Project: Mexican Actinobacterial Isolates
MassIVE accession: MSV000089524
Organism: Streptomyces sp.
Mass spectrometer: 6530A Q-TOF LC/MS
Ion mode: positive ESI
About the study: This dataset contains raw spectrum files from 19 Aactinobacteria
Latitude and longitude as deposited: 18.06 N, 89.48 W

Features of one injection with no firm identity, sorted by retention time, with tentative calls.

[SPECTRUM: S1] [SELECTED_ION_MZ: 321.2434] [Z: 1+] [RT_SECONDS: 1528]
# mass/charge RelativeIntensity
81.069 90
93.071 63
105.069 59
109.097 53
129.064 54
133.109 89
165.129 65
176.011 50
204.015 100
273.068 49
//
Small ions: 93.071 C7H9+.

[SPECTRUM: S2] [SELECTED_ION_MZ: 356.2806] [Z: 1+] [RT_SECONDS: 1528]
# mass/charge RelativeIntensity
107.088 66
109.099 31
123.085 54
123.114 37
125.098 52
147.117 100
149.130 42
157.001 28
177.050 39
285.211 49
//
Best ion formula, uncertain: C20H38NO4+.

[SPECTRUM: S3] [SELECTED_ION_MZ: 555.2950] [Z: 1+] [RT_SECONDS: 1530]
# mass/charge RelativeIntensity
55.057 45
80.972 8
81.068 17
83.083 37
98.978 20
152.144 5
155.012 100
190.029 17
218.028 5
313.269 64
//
Composition C25H48O11P+; not identified further. This ion alone may not settle the call.

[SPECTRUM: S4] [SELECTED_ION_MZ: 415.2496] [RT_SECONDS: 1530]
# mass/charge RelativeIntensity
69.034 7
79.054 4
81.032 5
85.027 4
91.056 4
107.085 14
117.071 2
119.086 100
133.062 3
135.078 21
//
Candidate ion formulas, none certain: C26H31N4O+ (100% of fragment height).

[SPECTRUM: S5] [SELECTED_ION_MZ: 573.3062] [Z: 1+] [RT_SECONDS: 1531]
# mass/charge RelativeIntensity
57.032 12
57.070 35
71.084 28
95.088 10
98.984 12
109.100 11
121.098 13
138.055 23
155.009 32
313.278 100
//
Composition C25H50O12P+; not identified further. Much of the strong signal is not assigned to this ion.

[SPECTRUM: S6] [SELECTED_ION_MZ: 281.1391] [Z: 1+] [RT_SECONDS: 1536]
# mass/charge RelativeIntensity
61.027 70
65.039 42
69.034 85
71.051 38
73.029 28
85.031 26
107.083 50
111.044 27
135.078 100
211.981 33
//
Best ion formula, uncertain: C15H21O5+. This scan alone may not settle the call. Much of the strong signal is not assigned to this ion.

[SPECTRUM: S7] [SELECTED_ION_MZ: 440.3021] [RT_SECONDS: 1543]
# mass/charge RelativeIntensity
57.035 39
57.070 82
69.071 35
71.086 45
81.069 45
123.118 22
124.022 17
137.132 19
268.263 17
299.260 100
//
Small ions: 123.118 C9H15+, 71.086 C5H11+, 69.071 C5H9+, 57.070 C4H9+. Candidate ion formulas, none certain: C24H42NO6+ (82% of fragment height).

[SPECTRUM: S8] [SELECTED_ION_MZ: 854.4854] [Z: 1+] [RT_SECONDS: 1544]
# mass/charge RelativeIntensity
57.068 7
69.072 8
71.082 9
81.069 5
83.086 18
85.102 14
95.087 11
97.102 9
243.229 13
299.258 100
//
Small ions: 97.102 C7H13+, 95.087 C7H11+, 85.102 C6H13+, 83.086 C6H11+, 57.068 C4H9+.

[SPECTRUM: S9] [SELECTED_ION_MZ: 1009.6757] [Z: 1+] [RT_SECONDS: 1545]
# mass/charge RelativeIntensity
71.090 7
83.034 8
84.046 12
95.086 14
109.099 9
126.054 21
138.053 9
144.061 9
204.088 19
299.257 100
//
Small ions: 84.046 C4H6NO+.

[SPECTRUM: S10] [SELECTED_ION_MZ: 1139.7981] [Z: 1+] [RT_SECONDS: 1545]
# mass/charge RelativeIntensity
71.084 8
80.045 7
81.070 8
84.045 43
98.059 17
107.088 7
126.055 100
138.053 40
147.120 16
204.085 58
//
Small ions: 81.070 C6H9+, 71.084 C5H11+.

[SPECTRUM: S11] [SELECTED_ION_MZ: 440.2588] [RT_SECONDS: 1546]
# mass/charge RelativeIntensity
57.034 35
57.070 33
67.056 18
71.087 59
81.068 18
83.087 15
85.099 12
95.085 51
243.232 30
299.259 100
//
Small ions: 83.087 C6H11+, 71.087 C5H11+, 67.056 C5H7+, 57.070 C4H9+, 57.034 C3H5O+. Candidate ion formulas, none certain: C23H39NO5P+ (84% of fragment height).

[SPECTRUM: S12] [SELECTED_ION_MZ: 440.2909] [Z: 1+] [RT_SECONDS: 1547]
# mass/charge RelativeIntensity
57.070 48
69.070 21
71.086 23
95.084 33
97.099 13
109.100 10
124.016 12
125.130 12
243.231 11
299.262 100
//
Small ions: 71.086 C5H11+, 69.070 C5H9+, 57.070 C4H9+.

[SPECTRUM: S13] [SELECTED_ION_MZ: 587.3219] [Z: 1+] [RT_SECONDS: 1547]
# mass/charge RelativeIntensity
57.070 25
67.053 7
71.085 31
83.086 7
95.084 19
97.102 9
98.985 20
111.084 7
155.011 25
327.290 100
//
Likely the lipid LPI 17:0 (C26H51O12P, [M+H]+).
Annotated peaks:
57.070 = C4H9+
67.053 = C5H7+
71.085 = C5H11+
83.086 = C6H11+
95.084 = C7H11+
97.102 = C7H13+
98.985 = H4O4P+
327.290 = C20H39O3+

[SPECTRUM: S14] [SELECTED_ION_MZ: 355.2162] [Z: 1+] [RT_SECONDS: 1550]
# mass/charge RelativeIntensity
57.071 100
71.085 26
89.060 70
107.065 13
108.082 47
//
[M+H]+ of C16H34O6S; a weak lead is 2-(2-dodecoxyethoxy)ethyl hydrogen sulfate, CCCCCCCCCCCCOCCOCCOS(=O)(=O)O or something close to it. This scan alone may not settle the call.
Annotated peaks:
57.071 = C4H9+
71.085 = C5H11+
89.060 = C4H9O2+
Possible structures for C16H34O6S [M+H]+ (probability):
2-(2-dodecoxyethoxy)ethyl hydrogen sulfate, CCCCCCCCCCCCOCCOCCOS(=O)(=O)O 0.64
none of these 0.36

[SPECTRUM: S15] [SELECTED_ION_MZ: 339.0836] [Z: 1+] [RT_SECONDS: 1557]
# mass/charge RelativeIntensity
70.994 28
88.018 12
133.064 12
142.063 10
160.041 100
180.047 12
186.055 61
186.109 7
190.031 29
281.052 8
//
Likely formula C15H18N2O3S2 ([M+H]+, ion C15H19N2O3S2+). This scan alone may not settle the call.
Annotated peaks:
70.994 = C3H3S+
133.064 = C9H9O+
142.063 = C10H8N+
160.041 = C6H10NO2S+
180.047 = C9H10NOS+
186.055 = C11H8NO2+
190.031 = C10H8NOS+
Possible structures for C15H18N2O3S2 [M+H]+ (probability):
Pyochelin Methyl Ester, COC(=O)C1CSC(C2CSC(c3ccccc3O)=N2)N1C 0.30
Thiazostatin B, CN1C(C2CSC(c3ccccc3O)=N2)SCC1(C)C(=O)O 0.20
none of these 0.50

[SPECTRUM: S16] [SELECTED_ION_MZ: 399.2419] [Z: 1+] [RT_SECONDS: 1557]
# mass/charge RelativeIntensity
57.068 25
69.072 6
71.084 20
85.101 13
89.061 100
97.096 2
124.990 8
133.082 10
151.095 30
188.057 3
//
[M+H]+ of C18H38O7S; a weak lead is 2-[2-(2-dodecoxyethoxy)ethoxy]ethyl hydrogen sulfate, CCCCCCCCCCCCOCCOCCOCCOS(=O)(=O)O or something close to it.
Annotated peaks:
57.068 = C4H9+
69.072 = C5H9+
71.084 = C5H11+
85.101 = C6H13+
89.061 = C4H9O2+
124.990 = C2H5O4S+
151.095 = C6H15O4+
Possible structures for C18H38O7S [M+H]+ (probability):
2-[2-(2-dodecoxyethoxy)ethoxy]ethyl hydrogen sulfate, CCCCCCCCCCCCOCCOCCOCCOS(=O)(=O)O 0.63
none of these 0.37

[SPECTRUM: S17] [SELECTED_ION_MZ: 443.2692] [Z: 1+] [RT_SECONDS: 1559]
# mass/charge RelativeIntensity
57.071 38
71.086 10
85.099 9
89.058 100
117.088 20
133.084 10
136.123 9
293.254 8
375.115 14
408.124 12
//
Small ions: 89.058 C4H9O2+, 85.099 C6H13+, 71.086 C5H11+, 57.071 C4H9+. Commonly read as 89.058 (polyethylene glycol unit), though other structures fit.

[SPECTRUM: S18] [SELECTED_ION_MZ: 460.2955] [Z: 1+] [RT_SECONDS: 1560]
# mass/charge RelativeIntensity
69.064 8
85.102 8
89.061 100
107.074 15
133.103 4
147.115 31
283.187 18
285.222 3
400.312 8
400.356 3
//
Small ions: 89.061 C4H9O2+, 85.102 C6H13+. Commonly read as 89.061 (polyethylene glycol unit), though other structures fit.

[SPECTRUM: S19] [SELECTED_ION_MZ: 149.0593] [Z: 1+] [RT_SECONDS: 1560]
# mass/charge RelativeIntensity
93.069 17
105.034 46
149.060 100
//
Likely formula C9H8O2 ([M+H]+, ion C9H9O2+). This scan alone may not settle the call.
Annotated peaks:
93.069 = C7H9+ (C2O2 lost)
105.034 = C7H5O+ (C2H4O lost)
149.060 = C9H9O2+ precursor
Possible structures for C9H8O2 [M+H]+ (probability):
Cinnamic acid, O=C(O)C=Cc1ccccc1 0.26
Vinyl benzoate, C=COC(=O)c1ccccc1 0.05
none of these 0.69

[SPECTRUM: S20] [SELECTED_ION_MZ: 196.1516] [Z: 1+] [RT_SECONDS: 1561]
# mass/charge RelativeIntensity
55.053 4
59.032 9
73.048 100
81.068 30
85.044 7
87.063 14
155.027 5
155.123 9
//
Likely siloxane background ion.

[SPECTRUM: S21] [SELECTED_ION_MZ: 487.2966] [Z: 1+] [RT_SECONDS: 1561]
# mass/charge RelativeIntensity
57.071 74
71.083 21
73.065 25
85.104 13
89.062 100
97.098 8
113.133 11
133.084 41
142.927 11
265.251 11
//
Small ions: 113.133 C8H17+, 57.071 C4H9+.

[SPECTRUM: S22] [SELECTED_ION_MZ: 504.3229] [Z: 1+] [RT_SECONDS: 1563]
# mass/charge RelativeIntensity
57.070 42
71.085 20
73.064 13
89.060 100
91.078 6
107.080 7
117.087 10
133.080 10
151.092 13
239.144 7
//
Best ion formula, uncertain: C22H50NO9S+. This scan alone may not settle the call.
Annotated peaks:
57.070 = C4H9+
71.085 = C5H11+
73.064 = C4H9O+
89.060 = C4H9O2+
Possible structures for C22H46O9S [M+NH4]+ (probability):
C12-alkyl-5-ethoxy-sulfate, CCCCCCCCCCCCOCCOCCOCCOCCOCCOS(=O)(=O)O 0.41
none of these 0.59

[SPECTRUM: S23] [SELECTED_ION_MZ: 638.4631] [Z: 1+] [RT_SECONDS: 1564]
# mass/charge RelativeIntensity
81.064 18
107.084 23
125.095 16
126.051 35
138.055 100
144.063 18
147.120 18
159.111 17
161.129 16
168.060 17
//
No annotation.

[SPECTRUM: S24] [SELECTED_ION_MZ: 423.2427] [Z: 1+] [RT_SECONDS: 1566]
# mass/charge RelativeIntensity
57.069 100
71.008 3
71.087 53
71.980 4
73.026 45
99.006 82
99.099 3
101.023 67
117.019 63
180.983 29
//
[M+H]+ of C20H38O7S; a weak lead is Docusate, CCCCC(CC)COC(=O)CC(C(=O)OCC(CC)CCCC)S(=O)(=O)O or something close to it.
Annotated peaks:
57.069 = C4H9+
71.087 = C5H11+
99.006 = C4H3O3+
101.023 = C4H5O3+
117.019 = C4H5O4+
Possible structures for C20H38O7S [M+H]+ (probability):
Docusate, CCCCC(CC)COC(=O)CC(C(=O)OCC(CC)CCCC)S(=O)(=O)O 0.43
1,4-dioctoxy-1,4-dioxobutane-2-sulfonic acid, CCCCCCCCOC(=O)CC(C(=O)OCCCCCCCC)S(=O)(=O)O 0.14
3,4-bis(2-ethylhexoxy)-1,4-dioxobutane-1-sulfonic acid, CCCCC(CC)COC(=O)C(CC(=O)S(=O)(=O)O)OCC(CC)CCCC 0.05
1,4-bis(6-methylheptoxy)-1,4-dioxobutane-2-sulfonic acid, CC(C)CCCCCOC(=O)CC(C(=O)OCCCCCC(C)C)S(=O)(=O)O 0.04
1,4-di(octan-2-yloxy)-1,4-dioxobutane-2-sulfonic acid, CCCCCCC(C)OC(=O)CC(C(=O)OC(C)CCCCCC)S(=O)(=O)O 0.04
none of these 0.30

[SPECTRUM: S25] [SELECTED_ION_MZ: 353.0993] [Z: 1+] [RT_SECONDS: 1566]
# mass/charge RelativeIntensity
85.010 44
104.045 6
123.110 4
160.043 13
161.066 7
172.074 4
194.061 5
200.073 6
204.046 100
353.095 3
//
Likely formula C16H20N2O3S2 ([M+H]+, ion C16H21N2O3S2+).
Annotated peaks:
85.010 = C4H5S+
160.043 = C6H10NO2S+
172.074 = C11H10NO+
200.073 = C9H14NO2S+
204.046 = C11H10NOS+
353.095 = C16H21N2O3S2+ precursor
Possible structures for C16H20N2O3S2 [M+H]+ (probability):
COC(=O)C1CSC(C2CSC(c3ccc(C)cc3O)=N2)N1C 0.46
Watasemycin B, CC1SC(c2ccccc2O)=NC1C1SCC(C)(C(=O)O)N1C 0.04
none of these 0.50

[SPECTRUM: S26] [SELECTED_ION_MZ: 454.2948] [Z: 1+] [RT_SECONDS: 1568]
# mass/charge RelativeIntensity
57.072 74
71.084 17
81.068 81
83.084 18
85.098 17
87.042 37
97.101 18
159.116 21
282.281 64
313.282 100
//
Best ion formula, uncertain: C21H45NO7P+.

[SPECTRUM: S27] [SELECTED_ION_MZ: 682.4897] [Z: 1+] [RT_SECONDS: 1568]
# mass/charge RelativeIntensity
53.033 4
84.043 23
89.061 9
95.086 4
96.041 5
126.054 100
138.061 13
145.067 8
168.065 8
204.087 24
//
Best ion formula, uncertain: C38H68NO9+.
Annotated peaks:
84.043 = C4H6NO+
95.086 = C7H11+
126.054 = C6H8NO2+
168.065 = C8H10NO3+
204.087 = C8H14NO5+

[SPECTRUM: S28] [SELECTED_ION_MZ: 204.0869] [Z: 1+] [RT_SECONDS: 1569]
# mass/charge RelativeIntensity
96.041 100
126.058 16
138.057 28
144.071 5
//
Likely formula C8H13NO5 ([M+H]+, ion C8H14NO5+).

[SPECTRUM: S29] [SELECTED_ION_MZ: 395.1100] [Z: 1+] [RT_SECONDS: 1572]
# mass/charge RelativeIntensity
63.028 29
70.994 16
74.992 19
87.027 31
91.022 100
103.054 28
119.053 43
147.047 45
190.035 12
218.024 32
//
Candidate ion formulas, none certain: C18H23N2O4S2+ (84% of fragment height).

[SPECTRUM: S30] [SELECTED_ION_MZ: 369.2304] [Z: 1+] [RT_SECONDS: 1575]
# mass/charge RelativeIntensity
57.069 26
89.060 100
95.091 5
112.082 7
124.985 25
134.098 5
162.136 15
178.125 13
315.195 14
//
[M+H]+ of C17H36O6S; a weak lead is 2-(2-tridecoxyethoxy)ethyl hydrogen sulfate, CCCCCCCCCCCCCOCCOCCOS(=O)(=O)O or something close to it. This scan alone may not settle the call.
Annotated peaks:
57.069 = C4H9+
89.060 = C4H9O2+
315.195 = C17H31O3S+ (3 H2O lost)
Possible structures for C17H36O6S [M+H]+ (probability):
2-(2-tridecoxyethoxy)ethyl hydrogen sulfate, CCCCCCCCCCCCCOCCOCCOS(=O)(=O)O 0.55
none of these 0.45

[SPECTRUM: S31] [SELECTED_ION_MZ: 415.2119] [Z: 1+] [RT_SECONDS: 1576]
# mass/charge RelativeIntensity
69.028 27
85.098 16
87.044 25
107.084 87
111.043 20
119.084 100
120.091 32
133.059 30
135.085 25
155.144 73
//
Best ion formula, uncertain: C24H31O6+. This scan alone may not settle the call.
Annotated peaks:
87.044 = C4H7O2+
107.084 = C8H11+
111.043 = C6H7O2+
119.084 = C9H11+
155.144 = C10H19O+
Possible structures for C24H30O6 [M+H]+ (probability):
Dimethyldibenzylidene sorbitol, Cc1ccc(C2OC3COC(c4ccc(C)c(C)c4)OC3C(C(O)CO)O2)cc1C 0.18
CCc1ccc(C2OC3COC(c4ccc(CC)cc4)OC3C(C(O)CO)O2)cc1 0.05
none of these 0.77

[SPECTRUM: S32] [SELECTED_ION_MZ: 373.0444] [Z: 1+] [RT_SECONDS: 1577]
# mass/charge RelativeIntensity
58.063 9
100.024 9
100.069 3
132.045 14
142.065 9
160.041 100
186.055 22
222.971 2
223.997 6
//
Best ion formula, uncertain: C15H18ClN2O3S2+.
Annotated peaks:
132.045 = C8H6NO+
142.065 = C10H8N+
186.055 = C11H8NO2+
223.997 = C7H11ClNOS2+

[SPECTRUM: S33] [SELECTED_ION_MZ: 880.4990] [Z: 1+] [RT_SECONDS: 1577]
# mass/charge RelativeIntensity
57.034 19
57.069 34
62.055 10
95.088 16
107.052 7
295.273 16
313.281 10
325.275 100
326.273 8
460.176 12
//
Small ions: 57.069 C4H9+, 57.034 C3H5O+.

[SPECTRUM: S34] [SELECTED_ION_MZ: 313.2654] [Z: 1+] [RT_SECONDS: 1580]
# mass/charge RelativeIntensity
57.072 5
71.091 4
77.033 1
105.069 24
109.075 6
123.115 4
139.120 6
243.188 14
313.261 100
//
Candidate ion formulas, none certain: C21H33N2+ (63% of fragment height).
